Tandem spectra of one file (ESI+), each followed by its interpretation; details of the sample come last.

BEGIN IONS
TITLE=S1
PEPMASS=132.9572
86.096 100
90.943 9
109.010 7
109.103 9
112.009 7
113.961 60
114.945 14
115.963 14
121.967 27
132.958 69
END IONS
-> Likely iron adduct ion: FeC2H5O3+. (p = 0.97). Elutes at 14.0 min.

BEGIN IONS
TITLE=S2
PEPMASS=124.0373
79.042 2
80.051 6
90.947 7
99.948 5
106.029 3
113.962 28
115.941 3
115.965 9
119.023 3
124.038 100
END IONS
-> Likely inorganic or metal-containing ion. A better scan would help confirm this. (p = 0.65). Elutes at 14.4 min.

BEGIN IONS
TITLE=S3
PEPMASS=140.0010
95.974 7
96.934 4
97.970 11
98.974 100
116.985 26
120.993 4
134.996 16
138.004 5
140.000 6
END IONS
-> Likely inorganic or metal-containing ion. (p = 0.80). Elutes at 14.6 min.

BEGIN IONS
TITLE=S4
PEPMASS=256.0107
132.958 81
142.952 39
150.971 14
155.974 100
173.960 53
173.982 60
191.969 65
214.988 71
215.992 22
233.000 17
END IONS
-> Likely inorganic or metal-containing ion. (p = 0.80). Elutes at 14.7 min.

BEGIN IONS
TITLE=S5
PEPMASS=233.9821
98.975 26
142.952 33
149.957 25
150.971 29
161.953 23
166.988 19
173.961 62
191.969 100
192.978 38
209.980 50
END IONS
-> Ion formula probably C7H6Cl2N3O2+. A better scan would help confirm this. Some main peaks are unassigned, so the spectrum may be mixed. Elutes at 14.8 min.

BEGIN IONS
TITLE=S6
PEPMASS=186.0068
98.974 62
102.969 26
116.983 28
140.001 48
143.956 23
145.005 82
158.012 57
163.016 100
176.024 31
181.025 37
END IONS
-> Precursor loses CO to 158.012, CH2O2 to 140.001. Elutes at 14.8 min.

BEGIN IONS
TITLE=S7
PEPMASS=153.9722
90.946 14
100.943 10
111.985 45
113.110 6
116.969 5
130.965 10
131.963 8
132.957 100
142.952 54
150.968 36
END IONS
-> Likely inorganic or metal-containing ion. (p = 0.80). Elutes at 15.0 min.

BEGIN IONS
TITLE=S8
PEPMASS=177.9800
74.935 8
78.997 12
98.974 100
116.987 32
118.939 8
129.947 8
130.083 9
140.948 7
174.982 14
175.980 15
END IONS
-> Tentative formulas, best first: C4H4NO5S+ (score 0.17, explains 31%). Elutes at 15.0 min.

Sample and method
Organism or sample type: Mus musculus
Acquired on: Bruker impact HD (Q-TOF)
Study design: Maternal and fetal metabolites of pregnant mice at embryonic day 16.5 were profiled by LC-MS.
This injection: time: embryonic day 16.5
Data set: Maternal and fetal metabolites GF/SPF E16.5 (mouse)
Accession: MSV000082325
